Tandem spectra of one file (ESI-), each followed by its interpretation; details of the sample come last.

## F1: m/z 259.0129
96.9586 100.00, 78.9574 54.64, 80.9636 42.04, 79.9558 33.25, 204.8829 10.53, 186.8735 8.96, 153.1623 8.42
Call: Reads as inorganic or metal-containing ion. Eluted at 1.4 min. CE 60.

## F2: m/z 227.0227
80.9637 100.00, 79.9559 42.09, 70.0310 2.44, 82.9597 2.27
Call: The ion is C6H11O7S-. A better scan would help confirm this. Eluted at 1.4 min. CE 60.

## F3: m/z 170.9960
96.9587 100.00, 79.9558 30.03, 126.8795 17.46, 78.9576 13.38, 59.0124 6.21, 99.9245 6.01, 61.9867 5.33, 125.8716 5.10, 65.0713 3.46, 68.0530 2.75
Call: Reads as inorganic or metal-containing ion. Eluted at 1.4 min. CE 60.

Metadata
Instrument: Thermo Q Exactive Orbitrap
Preparation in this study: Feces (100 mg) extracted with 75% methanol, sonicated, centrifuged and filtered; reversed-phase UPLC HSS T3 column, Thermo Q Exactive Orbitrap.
Sample: run type: pooled QC; duration: 2 weeks; material: Feces; chromatography: Reversed phase; ACQUITY UPLC HSS T3 (100 x 2.1mm, 1.8um)
Dataset: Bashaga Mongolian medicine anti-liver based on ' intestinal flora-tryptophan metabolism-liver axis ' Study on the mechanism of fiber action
